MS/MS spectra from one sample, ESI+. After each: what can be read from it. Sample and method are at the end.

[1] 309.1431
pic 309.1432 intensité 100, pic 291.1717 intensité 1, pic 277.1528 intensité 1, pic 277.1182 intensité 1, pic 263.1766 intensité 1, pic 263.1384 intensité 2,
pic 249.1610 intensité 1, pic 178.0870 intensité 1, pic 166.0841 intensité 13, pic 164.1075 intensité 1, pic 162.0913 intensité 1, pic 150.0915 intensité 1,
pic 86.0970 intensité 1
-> Tentative composition C13H22N2NaO5+. This ion alone may not settle the call. (p = 0.71). Retention 5.0 min.
Peak formulas, by exact mass: m/z 86.0970 C5H12N+ | m/z 150.0915 C9H12NO+ | m/z 162.0913 C10H12NO+ | m/z 164.1075 C10H14NO+ | m/z 166.0841 C7H13NNaO2+ | m/z 178.0870 C10H12NO2+ | m/z 263.1384 C12H20N2NaO3+ | m/z 309.1432 precursor

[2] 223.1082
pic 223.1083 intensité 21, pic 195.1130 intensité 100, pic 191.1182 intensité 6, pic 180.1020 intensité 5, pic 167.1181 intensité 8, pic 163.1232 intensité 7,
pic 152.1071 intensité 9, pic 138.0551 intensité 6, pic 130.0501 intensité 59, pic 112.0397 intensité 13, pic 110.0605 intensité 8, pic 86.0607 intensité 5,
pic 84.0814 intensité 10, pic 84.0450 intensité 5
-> Tentative composition C11H15N2O3+. (p = 0.72). Retention 5.0 min.
Peak formulas, by exact mass: m/z 84.0450 C4H6NO+ | m/z 84.0814 C5H10N+ | m/z 86.0607 C4H8NO+ | m/z 110.0605 C6H8NO+ | m/z 112.0397 C5H6NO2+ | m/z 130.0501 C5H8NO3+ | m/z 138.0551 C7H8NO2+ | m/z 152.1071 C9H14NO+ | m/z 167.1181 C9H15N2O+ | m/z 180.1020 C10H14NO2+ | m/z 195.1130 C10H15N2O2+ | m/z 223.1083 precursor

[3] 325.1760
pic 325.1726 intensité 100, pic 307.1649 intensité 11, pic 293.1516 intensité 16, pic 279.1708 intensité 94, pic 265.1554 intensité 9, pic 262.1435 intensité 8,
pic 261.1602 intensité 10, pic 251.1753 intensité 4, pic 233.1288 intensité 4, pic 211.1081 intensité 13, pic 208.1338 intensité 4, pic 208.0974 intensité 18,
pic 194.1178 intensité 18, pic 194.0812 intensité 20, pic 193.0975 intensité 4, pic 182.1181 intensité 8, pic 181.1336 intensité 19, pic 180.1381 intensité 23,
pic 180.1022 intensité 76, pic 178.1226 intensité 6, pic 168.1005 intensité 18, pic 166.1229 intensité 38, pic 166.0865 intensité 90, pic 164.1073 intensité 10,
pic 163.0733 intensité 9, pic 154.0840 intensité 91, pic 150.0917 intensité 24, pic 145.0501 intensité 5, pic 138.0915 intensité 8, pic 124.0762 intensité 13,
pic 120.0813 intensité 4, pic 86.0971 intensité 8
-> Neutral losses: H2O to 307.1649, CH2O2 to 279.1708, CH2O2 + H2O to 261.1602. Fragments with one fitting formula: 166.1229 C10H16NO+, 164.1073 C10H14NO+, 150.0917 C9H12NO+, 138.0915 C8H12NO+, 124.0762 C7H10NO+, 86.0971 C5H12N+. Retention 5.0 min.

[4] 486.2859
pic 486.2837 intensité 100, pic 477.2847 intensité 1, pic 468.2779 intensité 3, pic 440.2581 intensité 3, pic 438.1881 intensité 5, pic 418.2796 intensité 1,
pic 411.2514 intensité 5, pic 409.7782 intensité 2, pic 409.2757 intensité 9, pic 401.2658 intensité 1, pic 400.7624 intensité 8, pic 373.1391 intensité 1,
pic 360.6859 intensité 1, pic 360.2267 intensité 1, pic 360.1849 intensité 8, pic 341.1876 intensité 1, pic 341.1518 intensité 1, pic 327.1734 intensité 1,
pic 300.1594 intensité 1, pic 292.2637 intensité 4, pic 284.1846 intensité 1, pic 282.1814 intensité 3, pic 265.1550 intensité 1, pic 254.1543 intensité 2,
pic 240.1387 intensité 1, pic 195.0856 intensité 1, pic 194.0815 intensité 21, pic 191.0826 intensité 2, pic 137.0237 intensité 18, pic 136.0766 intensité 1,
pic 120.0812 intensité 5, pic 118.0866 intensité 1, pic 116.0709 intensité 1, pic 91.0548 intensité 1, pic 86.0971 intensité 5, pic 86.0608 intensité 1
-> Tentative composition C26H41NNaO6+. This ion alone may not settle the call. (p = 0.54). Retention 5.0 min.
Peak formulas, by exact mass: m/z 86.0608 C4H8NO+ | m/z 86.0971 C5H12N+ | m/z 91.0548 C7H7+ | m/z 116.0709 C5H10NO2+ | m/z 118.0866 C5H12NO2+ | m/z 120.0812 C8H10N+ | m/z 136.0766 C8H10NO+ | m/z 137.0237 C7H5O3+ | m/z 194.0815 C10H12NO3+ | m/z 240.1387 C16H18NO+ | m/z 254.1543 C17H20NO+ | m/z 284.1846 C13H27NNaO4+ | m/z 292.2637 C19H34NO+ | m/z 300.1594 C18H22NO3+ | m/z 401.2658 C23H38NaO4+ | m/z 411.2514 C24H36NaO4+ | m/z 486.2837 precursor

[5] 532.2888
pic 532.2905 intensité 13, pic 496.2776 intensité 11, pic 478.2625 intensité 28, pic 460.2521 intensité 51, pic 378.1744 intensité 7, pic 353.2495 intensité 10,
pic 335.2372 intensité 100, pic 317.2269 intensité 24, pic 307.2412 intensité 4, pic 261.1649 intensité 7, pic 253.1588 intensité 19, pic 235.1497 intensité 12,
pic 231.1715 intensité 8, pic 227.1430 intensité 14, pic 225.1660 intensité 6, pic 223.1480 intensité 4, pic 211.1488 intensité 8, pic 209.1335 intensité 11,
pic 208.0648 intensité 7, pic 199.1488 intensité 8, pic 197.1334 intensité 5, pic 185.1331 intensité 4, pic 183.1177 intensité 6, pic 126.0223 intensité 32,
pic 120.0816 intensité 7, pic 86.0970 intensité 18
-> Fragments with one fitting formula: 120.0816 C8H10N+, 86.0970 C5H12N+. Possible markers: 86.0970 (leucine or isoleucine immonium). Retention 5.1 min.

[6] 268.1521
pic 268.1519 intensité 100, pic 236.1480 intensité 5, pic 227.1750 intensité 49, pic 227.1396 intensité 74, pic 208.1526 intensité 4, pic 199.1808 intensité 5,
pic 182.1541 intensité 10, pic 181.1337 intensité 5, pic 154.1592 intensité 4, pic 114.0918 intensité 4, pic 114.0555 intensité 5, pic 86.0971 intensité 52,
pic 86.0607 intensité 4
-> Fragments with one fitting formula: 154.1592 C10H20N+, 114.0918 C6H12NO+, 114.0555 C5H8NO2+, 86.0971 C5H12N+, 86.0607 C4H8NO+. Possible markers: 86.0971 (leucine or isoleucine immonium). Retention 5.1 min.

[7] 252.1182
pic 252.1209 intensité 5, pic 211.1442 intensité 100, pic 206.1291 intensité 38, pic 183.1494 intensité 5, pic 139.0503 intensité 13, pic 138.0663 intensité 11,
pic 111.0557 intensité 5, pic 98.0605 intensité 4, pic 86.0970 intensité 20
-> Fragments with one fitting formula: 138.0663 C6H8N3O+, 86.0970 C5H12N+. Possible markers: 86.0970 (leucine or isoleucine immonium). Retention 5.1 min.

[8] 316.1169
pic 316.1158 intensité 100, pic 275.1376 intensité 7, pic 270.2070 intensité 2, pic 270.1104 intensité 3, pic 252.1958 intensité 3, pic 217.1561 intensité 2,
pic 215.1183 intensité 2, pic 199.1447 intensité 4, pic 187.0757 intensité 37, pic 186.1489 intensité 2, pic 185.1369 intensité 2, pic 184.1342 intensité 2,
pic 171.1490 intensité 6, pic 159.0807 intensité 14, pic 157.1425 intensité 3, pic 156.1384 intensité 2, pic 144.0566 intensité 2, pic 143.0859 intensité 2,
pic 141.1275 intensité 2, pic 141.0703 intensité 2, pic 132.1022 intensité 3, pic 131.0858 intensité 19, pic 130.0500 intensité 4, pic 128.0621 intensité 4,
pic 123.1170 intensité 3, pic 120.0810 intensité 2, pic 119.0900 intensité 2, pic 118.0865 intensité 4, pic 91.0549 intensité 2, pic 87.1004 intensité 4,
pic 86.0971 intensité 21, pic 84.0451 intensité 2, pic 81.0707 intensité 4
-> Tentative formulas, best first: C17H18NO5+, score 0.39. Fragments with one fitting formula: 141.1275 C9H17O+, 141.0703 C11H9+, 132.1022 C6H14NO2+, 131.0858 C10H11+, 130.0500 C5H8NO3+, 123.1170 C9H15+, 118.0865 C5H12NO2+, 91.0549 C7H7+, 86.0971 C5H12N+, 84.0451 C4H6NO+, 81.0707 C6H9+. Possible markers: 86.0971 (leucine or isoleucine immonium). Retention 5.1 min.

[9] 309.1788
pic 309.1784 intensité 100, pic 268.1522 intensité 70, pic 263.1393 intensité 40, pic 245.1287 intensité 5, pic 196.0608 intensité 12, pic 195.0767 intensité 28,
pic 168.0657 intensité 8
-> Tentative composition C14H26N2NaO4+. Retention 5.1 min.

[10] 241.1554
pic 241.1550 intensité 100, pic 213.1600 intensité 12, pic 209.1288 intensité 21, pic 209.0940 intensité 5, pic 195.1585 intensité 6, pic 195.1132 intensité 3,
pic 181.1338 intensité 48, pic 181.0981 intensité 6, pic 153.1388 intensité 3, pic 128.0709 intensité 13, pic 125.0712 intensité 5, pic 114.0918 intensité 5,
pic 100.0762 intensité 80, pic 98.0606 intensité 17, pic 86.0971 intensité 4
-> Likely formula C12H20N2O3 ([M+H]+, ion C12H21N2O3+). Class: Carboxylic acids and derivatives. (p = 0.86). Retention 5.2 min.
Candidates for C12H20N2O3 [M+H]+, with the chance of each: Gallaecimonamide B, COC12CCCN1C(=O)C(CC(C)C)NC2=O: 0.21 | Methylcordysinin A, COC1CCC2C(=O)NC(CC(C)C)C(=O)N12: 0.13 | something else: 0.66
Peak formulas, by exact mass: m/z 86.0971 C5H12N+ | m/z 98.0606 C5H8NO+ | m/z 100.0762 C5H10NO+ | m/z 114.0918 C6H12NO+ | m/z 125.0712 C6H9N2O+ | m/z 128.0709 C6H10NO2+ | m/z 153.1388 C9H17N2+ | m/z 181.0981 C9H13N2O2+ | m/z 181.1338 C10H17N2O+ | m/z 195.1132 C10H15N2O2+ | m/z 209.1288 C11H17N2O2+ | m/z 213.1600 C11H21N2O2+ | m/z 241.1550 precursor

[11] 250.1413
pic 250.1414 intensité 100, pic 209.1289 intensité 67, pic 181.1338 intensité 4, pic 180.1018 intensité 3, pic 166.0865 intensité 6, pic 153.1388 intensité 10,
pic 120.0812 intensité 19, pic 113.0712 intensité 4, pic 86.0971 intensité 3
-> Tentative composition C12H21NNaO3+. This ion alone may not settle the call. Retention 5.2 min.

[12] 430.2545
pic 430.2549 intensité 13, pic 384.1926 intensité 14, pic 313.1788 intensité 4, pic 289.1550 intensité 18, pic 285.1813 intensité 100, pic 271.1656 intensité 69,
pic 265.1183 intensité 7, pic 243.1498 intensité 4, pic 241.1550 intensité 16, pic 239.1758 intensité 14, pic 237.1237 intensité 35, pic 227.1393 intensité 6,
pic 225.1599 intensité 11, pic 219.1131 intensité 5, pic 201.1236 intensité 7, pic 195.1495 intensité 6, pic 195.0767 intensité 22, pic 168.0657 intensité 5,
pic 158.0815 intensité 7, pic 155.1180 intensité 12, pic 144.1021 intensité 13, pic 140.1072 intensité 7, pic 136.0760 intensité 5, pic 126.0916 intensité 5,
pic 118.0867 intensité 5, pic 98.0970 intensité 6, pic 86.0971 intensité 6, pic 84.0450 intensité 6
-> Likely formula C20H35N3O7 ([M+H]+, ion C20H36N3O7+). Class: Carboxylic acids and derivatives. (p = 0.88). Retention 5.2 min.
Peak formulas, by exact mass: m/z 84.0450 C4H6NO+ | m/z 86.0971 C5H12N+ | m/z 98.0970 C6H12N+ | m/z 118.0867 C5H12NO2+ | m/z 126.0916 C7H12NO+ | m/z 136.0760 C8H10NO+ | m/z 140.1072 C8H14NO+ | m/z 144.1021 C7H14NO2+ | m/z 155.1180 C8H15N2O+ | m/z 158.0815 C7H12NO3+ | m/z 168.0657 C8H10NO3+ | m/z 195.0767 C9H11N2O3+ | m/z 195.1495 C11H19N2O+ | m/z 201.1236 C9H17N2O3+ | m/z 219.1131 C12H15N2O2+ | m/z 225.1599 C12H21N2O2+ | m/z 227.1393 C11H19N2O3+ | m/z 237.1237 C12H17N2O3+ | m/z 239.1758 C13H23N2O2+ | m/z 241.1550 C12H21N2O3+ | m/z 271.1656 C13H23N2O4+ | m/z 285.1813 C14H25N2O4+ | m/z 430.2549 precursor

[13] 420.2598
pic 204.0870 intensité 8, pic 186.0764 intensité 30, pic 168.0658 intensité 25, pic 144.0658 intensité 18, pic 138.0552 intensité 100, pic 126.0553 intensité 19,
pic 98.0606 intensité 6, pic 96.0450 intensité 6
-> Likely formula C20H37NO8 ([M+H]+, ion C20H38NO8+). (p = 0.73). Retention 5.3 min.
Candidates for C20H37NO8 [M+H]+, with the chance of each: CC(=O)N(C(=O)CCCCCCCCCCCO)C1C(O)OC(CO)C(O)C1O (in silico): 0.12 | CC(=O)NC1C(OCCCCCCCCCCCC(=O)O)OC(CO)C(O)C1O (in silico): 0.03 | something else: 0.85
Peak formulas, by exact mass: m/z 96.0450 C5H6NO+ | m/z 98.0606 C5H8NO+ | m/z 126.0553 C6H8NO2+ | m/z 138.0552 C7H8NO2+ | m/z 144.0658 C6H10NO3+ | m/z 168.0658 C8H10NO3+ | m/z 186.0764 C8H12NO4+ | m/z 204.0870 C8H14NO5+

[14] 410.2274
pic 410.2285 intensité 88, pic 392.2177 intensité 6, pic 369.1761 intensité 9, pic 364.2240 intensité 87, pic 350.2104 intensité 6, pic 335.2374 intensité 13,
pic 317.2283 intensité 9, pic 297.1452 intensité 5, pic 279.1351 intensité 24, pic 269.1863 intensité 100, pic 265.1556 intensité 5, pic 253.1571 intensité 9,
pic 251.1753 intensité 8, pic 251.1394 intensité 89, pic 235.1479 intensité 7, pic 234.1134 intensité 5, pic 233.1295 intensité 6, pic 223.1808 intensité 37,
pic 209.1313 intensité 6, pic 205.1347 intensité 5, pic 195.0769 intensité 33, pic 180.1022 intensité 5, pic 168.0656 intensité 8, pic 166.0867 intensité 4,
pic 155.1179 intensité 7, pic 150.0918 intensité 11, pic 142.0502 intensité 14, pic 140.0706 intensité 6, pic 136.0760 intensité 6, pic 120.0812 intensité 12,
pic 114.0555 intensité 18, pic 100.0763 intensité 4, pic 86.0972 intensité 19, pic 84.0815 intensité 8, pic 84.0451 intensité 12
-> Tentative formulas, best first: C20H32N3O6+, score 0.35. Fragments with one fitting formula: 150.0918 C9H12NO+, 142.0502 C6H8NO3+, 136.0760 C8H10NO+, 120.0812 C8H10N+, 114.0555 C5H8NO2+, 86.0972 C5H12N+, 84.0815 C5H10N+, 84.0451 C4H6NO+. Possible markers: 86.0972 (leucine or isoleucine immonium). Retention 5.3 min.

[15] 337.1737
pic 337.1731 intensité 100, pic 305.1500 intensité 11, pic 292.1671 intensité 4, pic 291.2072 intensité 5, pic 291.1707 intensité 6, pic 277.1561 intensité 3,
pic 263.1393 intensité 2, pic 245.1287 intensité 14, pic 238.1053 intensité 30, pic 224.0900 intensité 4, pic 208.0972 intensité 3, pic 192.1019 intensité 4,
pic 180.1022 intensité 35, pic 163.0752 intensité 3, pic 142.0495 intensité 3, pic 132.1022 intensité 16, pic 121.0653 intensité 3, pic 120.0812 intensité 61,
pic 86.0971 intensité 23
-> Likely formula C15H26N2O5 ([M+Na]+, ion C15H26N2NaO5+). Class: Carboxylic acids and derivatives. A better scan would help confirm this. (p = 0.93). Retention 5.3 min.
Peak formulas, by exact mass: m/z 86.0971 C5H12N+ | m/z 120.0812 C8H10N+ | m/z 121.0653 C8H9O+ | m/z 132.1022 C6H14NO2+ | m/z 142.0495 C6H8NO3+ | m/z 163.0752 C10H11O2+ | m/z 180.1022 C10H14NO2+ | m/z 192.1019 C11H14NO2+ | m/z 208.0972 C11H14NO3+ | m/z 224.0900 C9H15NNaO4+ | m/z 238.1053 C10H17NNaO4+ | m/z 245.1287 C14H17N2O2+ | m/z 263.1393 C14H19N2O3+ | m/z 277.1561 C15H21N2O3+ | m/z 337.1731 precursor

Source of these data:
Organism: Alteromonas
MS platform: Q Exactive
Genotype: wild type
Medium: iron-supplemented medium
Extract: PPL SPE, acidified to pH 2
Data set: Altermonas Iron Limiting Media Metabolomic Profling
